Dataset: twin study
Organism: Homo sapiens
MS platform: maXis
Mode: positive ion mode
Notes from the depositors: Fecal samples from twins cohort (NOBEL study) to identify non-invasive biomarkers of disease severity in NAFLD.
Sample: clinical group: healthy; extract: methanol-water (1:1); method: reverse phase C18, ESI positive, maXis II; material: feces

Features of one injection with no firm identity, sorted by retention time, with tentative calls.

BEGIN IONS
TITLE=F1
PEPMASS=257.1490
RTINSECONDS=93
84.0801 100 C5H10N+ (loss of C7H11NO4)
257.1505 49 precursor
126.0902 45 C7H12NO+ (loss of C5H9NO3)
128.0711 30
211.1411 29
82.0651 26 C5H8N+ (loss of C7H13NO4)
152.1056 19 C9H14NO+ (loss of C3H7NO3)
119.0805 15 C4H11N2O2+ (loss of C8H10O2)
110.0616 12
212.1561 12
END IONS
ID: Likely formula C12H20N2O4 ([M+H]+, ion C12H21N2O4+). Likely class: Carboxylic acids and derivatives. Confidence 0.82.

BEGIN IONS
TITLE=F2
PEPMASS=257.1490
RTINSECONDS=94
84.0802 100 C5H10N+ (loss of C7H11NO4)
128.0701 88 C6H10NO2+ (loss of C6H11NO2)
126.0912 87 C7H12NO+ (loss of C5H9NO3)
211.1461 30
189.1197 24
227.0918 16
125.0946 14 C8H13O+ (loss of C4H8N2O3)
213.1581 14 C11H21N2O2+ (loss of CO2)
82.0620 13
133.0853 11 C6H13O3+ (loss of C6H8N2O)
END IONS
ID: Likely formula C12H20N2O4 ([M+H]+, ion C12H21N2O4+). Likely class: Carboxylic acids and derivatives. Confidence 0.82.

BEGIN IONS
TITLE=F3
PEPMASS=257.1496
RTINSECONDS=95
257.1496 100 precursor
84.0799 83 C5H10N+ (loss of C7H11NO4)
211.1440 74 C11H19N2O2+ (loss of CH2O2)
126.0901 46 C7H12NO+ (loss of C5H9NO3)
128.0695 34 C6H10NO2+ (loss of C6H11NO2)
152.1048 18
241.1558 18
189.1193 16
129.0744 11
136.1055 8
END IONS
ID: Likely formula C12H20N2O4 ([M+H]+, ion C12H21N2O4+). Likely class: Carboxylic acids and derivatives. Confidence 0.87.

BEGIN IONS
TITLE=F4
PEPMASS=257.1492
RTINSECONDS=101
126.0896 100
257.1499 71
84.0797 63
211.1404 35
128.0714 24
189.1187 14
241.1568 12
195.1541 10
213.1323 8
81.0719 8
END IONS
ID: Ion formula probably C12H21N2O4+.

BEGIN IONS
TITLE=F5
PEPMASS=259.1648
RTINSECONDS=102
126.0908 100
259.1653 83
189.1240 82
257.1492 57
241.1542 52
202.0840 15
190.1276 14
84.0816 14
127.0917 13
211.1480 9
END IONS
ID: Likely formula C12H22N2O4 ([M+H]+, ion C12H23N2O4+).

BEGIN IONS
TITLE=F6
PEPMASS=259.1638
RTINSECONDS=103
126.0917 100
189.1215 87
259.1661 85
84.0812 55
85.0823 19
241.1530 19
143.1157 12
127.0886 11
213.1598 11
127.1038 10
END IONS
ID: Mass differences fit H2O to 241.1530. Small ions: 84.0812 C5H10N+. Possible markers: 84.0812 (lysine or pipecolate immonium).

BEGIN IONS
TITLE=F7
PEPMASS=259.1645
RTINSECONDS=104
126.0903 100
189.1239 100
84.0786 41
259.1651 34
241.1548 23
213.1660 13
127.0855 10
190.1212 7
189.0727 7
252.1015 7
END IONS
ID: Likely formula C12H22N2O4 ([M+H]+, ion C12H23N2O4+).

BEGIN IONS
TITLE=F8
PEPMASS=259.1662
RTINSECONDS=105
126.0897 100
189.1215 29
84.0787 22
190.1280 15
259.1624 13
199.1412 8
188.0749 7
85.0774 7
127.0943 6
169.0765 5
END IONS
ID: Ion formula probably C12H23N2O4+. A better scan would help confirm this. Much of the strong signal is not assigned to this ion.

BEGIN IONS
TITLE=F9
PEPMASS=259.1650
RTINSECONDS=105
126.0904 100 C7H12NO+ (loss of C5H11NO3)
189.1207 53
84.0783 34
241.1525 31 C12H21N2O3+ (loss of H2O)
259.1617 27 precursor
127.0899 11
85.0883 9
213.1598 8 C11H21N2O2+ (loss of CH2O2)
121.0624 7
188.0640 7
END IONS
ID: Likely formula C12H22N2O4 ([M+H]+, ion C12H23N2O4+). A better scan would help confirm this. Confidence 0.77.

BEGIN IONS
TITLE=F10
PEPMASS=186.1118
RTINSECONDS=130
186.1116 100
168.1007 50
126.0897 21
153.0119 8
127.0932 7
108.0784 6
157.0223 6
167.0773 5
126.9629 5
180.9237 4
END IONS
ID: Likely formula C9H15NO3 ([M+H]+, ion C9H16NO3+).

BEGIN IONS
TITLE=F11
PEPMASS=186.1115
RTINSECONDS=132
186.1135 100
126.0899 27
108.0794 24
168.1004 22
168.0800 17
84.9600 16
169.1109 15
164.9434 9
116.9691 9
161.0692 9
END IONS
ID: Mass differences fit H2O to 168.1004, C2H4O2 to 126.0899.

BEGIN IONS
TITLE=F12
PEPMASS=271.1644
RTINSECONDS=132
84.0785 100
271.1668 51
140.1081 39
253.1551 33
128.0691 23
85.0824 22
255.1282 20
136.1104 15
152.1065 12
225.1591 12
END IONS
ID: Mass differences fit CH2O2 to 225.1591. Small ions: 152.1065 C9H14NO+.

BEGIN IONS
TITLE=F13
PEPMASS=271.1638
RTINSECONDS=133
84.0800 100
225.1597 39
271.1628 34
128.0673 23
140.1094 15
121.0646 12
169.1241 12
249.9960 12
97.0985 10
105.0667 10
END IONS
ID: Candidate ion formulas, none certain: C13H23N2O4+ (score 0.11, explains 27%). Small ions: 121.0646 C8H9O+, 84.0800 C5H10N+. Possible markers: 84.0800 (lysine or pipecolate immonium).

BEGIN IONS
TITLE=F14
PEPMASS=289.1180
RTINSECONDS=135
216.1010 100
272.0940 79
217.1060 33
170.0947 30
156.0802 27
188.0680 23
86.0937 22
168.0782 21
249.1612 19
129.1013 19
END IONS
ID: Small ions: 170.0947 C12H12N+, 156.0802 C11H10N+.

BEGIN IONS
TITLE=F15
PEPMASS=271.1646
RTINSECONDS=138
84.0797 100 C5H10N+ (loss of C8H13NO4)
271.1679 29
140.1060 25 C8H14NO+ (loss of C5H9NO3)
154.1215 14 C9H16NO+ (loss of C4H7NO3)
152.1079 11
181.0765 9
225.1578 9 C12H21N2O2+ (loss of CH2O2)
139.0858 8 C7H11N2O+ (loss of C6H12O3)
227.1778 8
112.1081 8
END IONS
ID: Ion formula probably C13H23N2O4+. Confidence 0.59.

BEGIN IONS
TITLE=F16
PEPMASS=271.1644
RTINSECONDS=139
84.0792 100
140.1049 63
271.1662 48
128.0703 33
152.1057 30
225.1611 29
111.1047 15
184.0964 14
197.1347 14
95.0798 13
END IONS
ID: Ion formula probably C13H23N2O4+.

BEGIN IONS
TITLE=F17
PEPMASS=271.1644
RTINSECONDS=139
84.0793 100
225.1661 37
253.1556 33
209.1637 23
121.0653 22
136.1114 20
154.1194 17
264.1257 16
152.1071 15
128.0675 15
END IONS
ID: Small ions: 136.1114 C9H14N+.

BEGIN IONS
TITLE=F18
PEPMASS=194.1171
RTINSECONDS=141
121.0641 100 C8H9O+ (loss of C3H7NO)
194.1167 100 precursor
138.0900 67 C8H12NO+ (loss of C3H4O)
93.0698 11 C7H9+ (loss of C4H7NO2)
182.0319 7
160.0367 7
117.0000 5
136.0445 4
147.1260 4
184.0333 4
END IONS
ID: Likely formula C11H15NO2 ([M+H]+, ion C11H16NO2+). A better scan would help confirm this. Confidence 0.81.

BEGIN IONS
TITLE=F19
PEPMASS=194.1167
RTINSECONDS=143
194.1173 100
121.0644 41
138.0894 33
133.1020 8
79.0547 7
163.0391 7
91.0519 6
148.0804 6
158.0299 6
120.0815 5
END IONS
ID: Composition C11H16NO2+; not identified further.

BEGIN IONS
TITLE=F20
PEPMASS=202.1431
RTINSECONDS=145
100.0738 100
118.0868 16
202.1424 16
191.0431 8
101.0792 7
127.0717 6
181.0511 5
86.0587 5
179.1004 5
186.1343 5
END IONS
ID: Composition C10H20NO3+; not identified further. Much of the strong signal is not assigned to this ion.

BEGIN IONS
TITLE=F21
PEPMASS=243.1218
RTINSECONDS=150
179.1059 100 C11H15O2+ (loss of CH2O2 + H2O)
165.0901 58 C10H13O2+ (loss of C2H6O3)
119.0854 49 C9H11+ (loss of C3H8O5)
161.0954 41 C11H13O+ (loss of CH6O4)
137.0957 39 C9H13O+ (loss of C3H6O4)
225.1106 27 C12H17O4+ (loss of H2O)
207.0970 25
91.0517 25
189.0877 15
133.0983 14
END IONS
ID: Likely formula C12H18O5 ([M+H]+, ion C12H19O5+). Confidence 0.85.

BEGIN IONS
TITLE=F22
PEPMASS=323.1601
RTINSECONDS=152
182.0803 100 C9H12NO3+ (loss of C7H11NO2)
164.0699 63 C9H10NO2+ (loss of C7H13NO3)
124.0750 26 C7H10NO+ (loss of C9H13NO4)
136.0745 19 C8H10NO+ (loss of C8H13NO4)
183.0830 9
165.0716 4
125.0789 3
323.1631 3
96.0820 3
138.0885 2
END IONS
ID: Ion formula probably C16H23N2O5+. Confidence 0.51.

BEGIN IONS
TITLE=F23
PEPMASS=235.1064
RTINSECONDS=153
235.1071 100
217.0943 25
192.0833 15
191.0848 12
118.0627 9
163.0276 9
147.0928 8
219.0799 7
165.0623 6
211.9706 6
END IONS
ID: Composition C12H15N2O3+; not identified further. A better scan would help confirm this.

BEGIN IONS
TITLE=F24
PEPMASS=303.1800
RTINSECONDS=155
203.1422 100 C14H19O+ (loss of CH8O5)
115.0738 90 C6H11O2+ (loss of C9H16O4)
221.1522 46 C14H21O2+ (loss of CH6O4)
159.1156 41 C12H15+ (loss of C3H12O6)
119.0847 27 C9H11+ (loss of C6H16O6)
121.1012 18 C9H13+ (loss of C6H14O6)
163.1068 11
204.1472 9
120.0860 9
267.1624 8
END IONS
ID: Ion formula probably C15H27O6+. A better scan would help confirm this. Confidence 0.89.

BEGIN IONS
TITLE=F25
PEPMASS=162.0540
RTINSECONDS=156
118.0645 100 C8H8N+ (loss of CO2)
162.0554 53 precursor
144.0432 29 C9H6NO+ (loss of H2O)
116.0467 12
119.0681 10
117.0571 8
91.0523 6
152.0360 4
105.0309 4
121.0989 3
END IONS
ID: Tentatively Indole-3-carboxylic acid, O=C(O)c1c[nH]c2ccccc12 or a related isomer (C9H7NO2, [M+H]+). A better scan would help confirm this. Confidence 0.59.
Structure candidates for C9H7NO2 [M+H]+, most likely first: Indole-3-carboxylic acid, O=C(O)c1c[nH]c2ccccc12: 0.43 | other: 0.57

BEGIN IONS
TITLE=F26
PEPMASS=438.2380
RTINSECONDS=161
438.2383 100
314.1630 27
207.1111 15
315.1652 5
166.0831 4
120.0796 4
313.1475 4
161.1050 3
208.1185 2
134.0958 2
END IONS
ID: Small ions: 134.0958 C9H12N+, 120.0796 C8H10N+. Possible markers: 120.0796 (phenylalanine immonium).

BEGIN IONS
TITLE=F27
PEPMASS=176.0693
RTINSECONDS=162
130.0643 100 C9H8N+ (loss of CH2O2)
176.0679 31 precursor
131.0681 12
103.0566 5
128.0419 5
131.9174 4
129.9472 3
132.1626 3
139.0244 2
117.0537 2
END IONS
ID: Likely formula C10H9NO2 ([M+H]+, ion C10H10NO2+). A better scan would help confirm this. Confidence 0.86.

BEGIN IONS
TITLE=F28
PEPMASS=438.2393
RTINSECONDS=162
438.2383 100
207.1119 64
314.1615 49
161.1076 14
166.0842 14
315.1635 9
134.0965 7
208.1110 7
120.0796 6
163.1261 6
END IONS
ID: Small ions: 134.0965 C9H12N+, 120.0796 C8H10N+.

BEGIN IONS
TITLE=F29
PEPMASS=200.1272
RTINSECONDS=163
200.1258 100 precursor
154.1225 51 C9H16NO+ (loss of CH2O2)
84.0792 9
182.1188 9
89.0581 8
88.0378 5
155.1282 4
88.0757 4 C4H10NO+ (loss of C6H8O2)
197.0130 3
116.9404 3
END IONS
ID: Composition C10H18NO3+; not identified further. A better scan would help confirm this. Confidence 0.97.

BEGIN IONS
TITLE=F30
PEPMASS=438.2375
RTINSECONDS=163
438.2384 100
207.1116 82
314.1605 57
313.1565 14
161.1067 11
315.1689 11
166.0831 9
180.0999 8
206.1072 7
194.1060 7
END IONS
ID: Small ions: 161.1067 C10H13N2+.

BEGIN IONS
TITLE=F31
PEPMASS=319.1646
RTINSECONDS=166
148.0749 100 C9H10NO+ (loss of C8H13NO3)
166.0857 58 C9H12NO2+ (loss of C8H11NO2)
194.0810 54 C10H12NO3+ (loss of C7H11NO)
134.0600 31 C8H8NO+ (loss of C9H15NO3)
273.1586 21 C16H21N2O2+ (loss of CH2O2)
149.0786 20
301.1551 15
106.0641 10 C7H8N+
167.0865 10
195.0799 8 C14H11O+ (loss of C3H12N2O3)
END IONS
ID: Likely formula C17H22N2O4 ([M+H]+, ion C17H23N2O4+). Confidence 0.85.

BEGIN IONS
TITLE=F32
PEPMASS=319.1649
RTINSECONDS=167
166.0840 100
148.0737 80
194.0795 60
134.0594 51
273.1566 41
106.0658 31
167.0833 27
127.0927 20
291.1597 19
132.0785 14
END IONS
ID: Likely formula C17H22N2O4 ([M+H]+, ion C17H23N2O4+).

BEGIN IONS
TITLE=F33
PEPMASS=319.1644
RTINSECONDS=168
166.0860 100 C9H12NO2+ (loss of C8H11NO2)
194.0814 72
148.0744 72 C9H10NO+ (loss of C8H13NO3)
301.1556 39
273.1581 21 C16H21N2O2+ (loss of CH2O2)
302.1577 14
149.0790 12
291.1716 11
274.1635 9
319.1649 9 precursor
END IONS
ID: Likely formula C17H22N2O4 ([M+H]+, ion C17H23N2O4+). A better scan would help confirm this. Confidence 0.78.
Structure candidates for C17H22N2O4 [M+H]+, most likely first: CCc1c(Cc2[nH]c(C(=O)O)c(C)c2CC)[nH]c(C(=O)O)c1C: 0.17 | other: 0.83

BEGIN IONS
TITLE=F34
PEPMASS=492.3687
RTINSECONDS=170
474.3572 100 C29H48NO4+ (loss of H2O)
128.0695 40 C6H10NO2+
475.3647 15 C29H49NO4+•
268.1320 9 C17H18NO2+
184.0722 9
188.1109 9
123.0800 7 C8H11O+
156.1015 7 C8H14NO2+
365.3009 7
435.2474 7
END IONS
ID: Ion formula probably C29H50NO5+. Confidence 0.62.
